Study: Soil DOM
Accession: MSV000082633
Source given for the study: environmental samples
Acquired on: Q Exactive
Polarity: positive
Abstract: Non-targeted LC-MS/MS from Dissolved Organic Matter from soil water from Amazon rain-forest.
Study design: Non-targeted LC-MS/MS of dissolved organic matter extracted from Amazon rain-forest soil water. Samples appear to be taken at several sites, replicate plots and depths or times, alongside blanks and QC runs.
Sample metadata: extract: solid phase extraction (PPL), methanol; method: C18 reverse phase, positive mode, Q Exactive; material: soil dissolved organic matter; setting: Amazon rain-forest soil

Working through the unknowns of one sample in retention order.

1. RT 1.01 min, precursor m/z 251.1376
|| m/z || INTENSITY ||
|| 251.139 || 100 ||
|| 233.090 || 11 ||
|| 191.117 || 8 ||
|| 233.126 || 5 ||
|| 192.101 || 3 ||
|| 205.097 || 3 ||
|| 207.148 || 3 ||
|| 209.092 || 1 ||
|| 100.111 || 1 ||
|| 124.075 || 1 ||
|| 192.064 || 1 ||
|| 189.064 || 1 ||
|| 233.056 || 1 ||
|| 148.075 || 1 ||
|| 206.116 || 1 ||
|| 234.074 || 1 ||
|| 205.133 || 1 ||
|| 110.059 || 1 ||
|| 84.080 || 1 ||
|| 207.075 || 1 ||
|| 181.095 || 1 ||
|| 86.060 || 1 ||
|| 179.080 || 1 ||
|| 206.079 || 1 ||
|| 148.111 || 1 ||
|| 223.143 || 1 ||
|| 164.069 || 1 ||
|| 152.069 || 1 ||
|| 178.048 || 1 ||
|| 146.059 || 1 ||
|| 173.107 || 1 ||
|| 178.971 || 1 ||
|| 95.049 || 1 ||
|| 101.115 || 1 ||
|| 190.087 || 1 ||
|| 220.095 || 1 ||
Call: By mass alone: 173.107 C11H13N2+, 148.111 C10H14N+, 110.059 C6H8NO+, 100.111 C6H14N+, 95.049 C6H7O+, 86.060 C4H8NO+, 84.080 C5H10N+.

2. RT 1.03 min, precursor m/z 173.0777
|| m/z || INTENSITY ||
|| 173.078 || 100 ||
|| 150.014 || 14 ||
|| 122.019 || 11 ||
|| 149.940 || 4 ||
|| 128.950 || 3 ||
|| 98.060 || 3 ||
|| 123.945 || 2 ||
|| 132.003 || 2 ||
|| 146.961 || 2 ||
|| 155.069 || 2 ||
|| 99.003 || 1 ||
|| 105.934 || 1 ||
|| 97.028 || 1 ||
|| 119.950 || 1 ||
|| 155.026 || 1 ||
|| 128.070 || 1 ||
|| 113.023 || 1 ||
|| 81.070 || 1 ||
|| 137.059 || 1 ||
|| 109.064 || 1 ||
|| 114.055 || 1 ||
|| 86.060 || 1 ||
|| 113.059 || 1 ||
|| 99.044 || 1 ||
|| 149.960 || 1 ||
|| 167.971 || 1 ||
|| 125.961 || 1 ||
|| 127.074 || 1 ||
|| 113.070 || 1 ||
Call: By mass alone: 128.070 C6H10NO2+, 113.023 C5H5O3+, 98.060 C5H8NO+, 97.028 C5H5O2+.

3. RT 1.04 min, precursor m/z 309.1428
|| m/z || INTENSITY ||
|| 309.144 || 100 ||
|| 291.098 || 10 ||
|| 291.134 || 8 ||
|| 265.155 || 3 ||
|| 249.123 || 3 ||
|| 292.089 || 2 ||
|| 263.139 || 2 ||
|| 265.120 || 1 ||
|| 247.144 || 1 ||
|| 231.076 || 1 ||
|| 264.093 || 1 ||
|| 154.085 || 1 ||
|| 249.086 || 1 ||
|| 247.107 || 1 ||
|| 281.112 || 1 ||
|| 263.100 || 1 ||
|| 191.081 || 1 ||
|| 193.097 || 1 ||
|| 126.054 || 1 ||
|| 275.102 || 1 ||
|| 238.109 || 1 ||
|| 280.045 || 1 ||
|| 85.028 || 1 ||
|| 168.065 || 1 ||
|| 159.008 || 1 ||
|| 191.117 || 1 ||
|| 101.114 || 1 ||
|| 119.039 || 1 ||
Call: By mass alone: 168.065 C8H10NO3+, 85.028 C4H5O2+.

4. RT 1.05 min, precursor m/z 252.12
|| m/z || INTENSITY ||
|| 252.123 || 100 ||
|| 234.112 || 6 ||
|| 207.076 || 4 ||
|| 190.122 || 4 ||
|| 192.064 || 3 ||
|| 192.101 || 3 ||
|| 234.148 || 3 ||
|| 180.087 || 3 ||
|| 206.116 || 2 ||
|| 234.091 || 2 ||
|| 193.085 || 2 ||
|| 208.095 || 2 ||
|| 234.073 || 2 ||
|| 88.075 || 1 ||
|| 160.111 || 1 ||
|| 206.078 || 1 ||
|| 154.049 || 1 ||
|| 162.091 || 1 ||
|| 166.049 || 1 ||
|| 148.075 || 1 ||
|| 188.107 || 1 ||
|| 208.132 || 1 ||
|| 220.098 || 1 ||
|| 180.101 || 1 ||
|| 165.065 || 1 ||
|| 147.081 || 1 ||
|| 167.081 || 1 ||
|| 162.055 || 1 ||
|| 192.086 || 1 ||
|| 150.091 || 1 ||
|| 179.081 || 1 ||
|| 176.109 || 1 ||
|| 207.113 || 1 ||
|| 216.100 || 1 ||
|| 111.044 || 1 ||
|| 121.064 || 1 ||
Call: By mass alone: 111.044 C6H7O2+, 88.075 C4H10NO+.

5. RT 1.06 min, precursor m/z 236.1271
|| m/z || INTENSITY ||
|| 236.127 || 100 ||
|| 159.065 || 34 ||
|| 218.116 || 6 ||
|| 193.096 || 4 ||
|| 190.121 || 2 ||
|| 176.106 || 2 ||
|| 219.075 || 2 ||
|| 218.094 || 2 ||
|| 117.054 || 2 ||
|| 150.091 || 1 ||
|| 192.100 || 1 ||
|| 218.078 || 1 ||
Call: Unassigned.

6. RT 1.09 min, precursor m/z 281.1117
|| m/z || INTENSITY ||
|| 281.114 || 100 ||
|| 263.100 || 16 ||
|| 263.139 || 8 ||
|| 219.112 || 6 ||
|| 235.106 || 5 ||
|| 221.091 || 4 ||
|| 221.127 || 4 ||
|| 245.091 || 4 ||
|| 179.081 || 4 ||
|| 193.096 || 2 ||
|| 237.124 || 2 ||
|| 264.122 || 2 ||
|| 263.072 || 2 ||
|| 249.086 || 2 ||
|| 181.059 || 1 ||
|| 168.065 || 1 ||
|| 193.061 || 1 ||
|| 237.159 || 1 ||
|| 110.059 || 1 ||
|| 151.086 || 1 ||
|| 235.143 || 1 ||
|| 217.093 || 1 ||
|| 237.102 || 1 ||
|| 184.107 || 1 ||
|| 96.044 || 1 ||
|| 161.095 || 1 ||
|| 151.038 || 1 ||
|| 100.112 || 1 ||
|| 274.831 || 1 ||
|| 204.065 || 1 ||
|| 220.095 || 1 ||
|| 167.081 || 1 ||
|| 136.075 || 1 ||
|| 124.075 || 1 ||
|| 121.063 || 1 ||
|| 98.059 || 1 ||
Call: By mass alone: 168.065 C8H10NO3+, 167.081 C8H11N2O2+, 151.086 C8H11N2O+, 136.075 C8H10NO+, 124.075 C7H10NO+, 110.059 C6H8NO+, 100.112 C6H14N+, 96.044 C5H6NO+.

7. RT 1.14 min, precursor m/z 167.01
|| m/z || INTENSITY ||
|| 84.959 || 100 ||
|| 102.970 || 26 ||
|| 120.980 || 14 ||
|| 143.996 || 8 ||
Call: Probably not a sample metabolite as such: calcium adduct ion, CaC3H8N2O2Na+.

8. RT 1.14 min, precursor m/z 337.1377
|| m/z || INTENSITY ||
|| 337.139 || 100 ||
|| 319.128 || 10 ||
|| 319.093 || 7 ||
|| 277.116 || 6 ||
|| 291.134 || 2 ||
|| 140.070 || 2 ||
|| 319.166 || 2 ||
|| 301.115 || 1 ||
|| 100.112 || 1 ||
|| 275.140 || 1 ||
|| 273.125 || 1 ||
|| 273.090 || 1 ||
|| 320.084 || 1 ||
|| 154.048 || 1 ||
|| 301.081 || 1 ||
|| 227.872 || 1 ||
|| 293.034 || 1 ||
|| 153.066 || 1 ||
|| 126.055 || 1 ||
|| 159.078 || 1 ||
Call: By mass alone: 153.066 C7H9N2O2+, 140.070 C7H10NO2+, 126.055 C6H8NO2+, 100.112 C6H14N+.

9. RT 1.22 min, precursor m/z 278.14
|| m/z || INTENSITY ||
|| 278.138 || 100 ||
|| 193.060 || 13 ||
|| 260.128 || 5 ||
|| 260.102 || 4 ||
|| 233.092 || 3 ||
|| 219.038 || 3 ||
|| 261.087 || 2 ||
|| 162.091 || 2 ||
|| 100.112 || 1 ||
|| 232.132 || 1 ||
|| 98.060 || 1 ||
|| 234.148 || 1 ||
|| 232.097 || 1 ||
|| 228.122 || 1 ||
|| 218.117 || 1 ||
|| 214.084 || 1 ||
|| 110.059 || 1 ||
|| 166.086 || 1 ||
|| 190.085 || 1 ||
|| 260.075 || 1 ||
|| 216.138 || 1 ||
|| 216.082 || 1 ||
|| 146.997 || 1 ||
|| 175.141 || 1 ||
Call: By mass alone: 100.112 C6H14N+, 98.060 C5H8NO+.

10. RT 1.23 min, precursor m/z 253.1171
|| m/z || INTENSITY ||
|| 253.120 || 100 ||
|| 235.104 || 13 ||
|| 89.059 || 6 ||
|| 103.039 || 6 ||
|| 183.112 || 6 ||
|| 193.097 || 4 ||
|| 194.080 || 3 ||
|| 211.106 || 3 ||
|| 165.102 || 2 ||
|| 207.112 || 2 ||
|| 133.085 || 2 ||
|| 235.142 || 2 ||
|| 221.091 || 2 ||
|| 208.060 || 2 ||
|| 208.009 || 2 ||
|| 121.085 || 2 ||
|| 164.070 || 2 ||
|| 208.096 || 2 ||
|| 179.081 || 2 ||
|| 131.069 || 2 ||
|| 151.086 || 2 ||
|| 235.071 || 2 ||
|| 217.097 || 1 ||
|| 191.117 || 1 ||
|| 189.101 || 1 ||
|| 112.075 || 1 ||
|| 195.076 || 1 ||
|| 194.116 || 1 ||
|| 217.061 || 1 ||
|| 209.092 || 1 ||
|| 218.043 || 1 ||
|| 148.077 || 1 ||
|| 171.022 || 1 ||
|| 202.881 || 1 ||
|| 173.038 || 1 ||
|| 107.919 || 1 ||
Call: By mass alone: 165.102 C9H13N2O+, 151.086 C8H11N2O+, 133.085 C6H13O3+, 112.075 C6H10NO+, 103.039 C4H7O3+, 89.059 C4H9O2+.

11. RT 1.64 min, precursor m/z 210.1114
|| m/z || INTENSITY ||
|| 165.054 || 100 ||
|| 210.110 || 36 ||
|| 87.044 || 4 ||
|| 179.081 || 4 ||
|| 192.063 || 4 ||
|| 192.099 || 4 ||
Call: No annotation.

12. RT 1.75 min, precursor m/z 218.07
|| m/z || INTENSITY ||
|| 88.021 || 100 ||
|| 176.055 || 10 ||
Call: No annotation.

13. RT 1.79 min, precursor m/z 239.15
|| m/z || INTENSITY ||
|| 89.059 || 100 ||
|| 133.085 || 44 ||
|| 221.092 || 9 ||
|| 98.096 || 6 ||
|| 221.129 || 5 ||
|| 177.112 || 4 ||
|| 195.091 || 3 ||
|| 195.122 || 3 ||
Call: By mass alone: 133.085 C6H13O3+, 98.096 C6H12N+, 89.059 C4H9O2+.

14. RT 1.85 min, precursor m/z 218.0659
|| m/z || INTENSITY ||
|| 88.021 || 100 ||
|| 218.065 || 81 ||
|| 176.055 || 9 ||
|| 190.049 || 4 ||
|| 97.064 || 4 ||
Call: Unassigned.

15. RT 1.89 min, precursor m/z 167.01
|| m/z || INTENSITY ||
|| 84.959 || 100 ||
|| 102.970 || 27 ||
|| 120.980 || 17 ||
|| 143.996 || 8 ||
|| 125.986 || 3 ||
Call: Probably not a sample metabolite as such: calcium adduct ion, CaC3H8N2O2Na+.
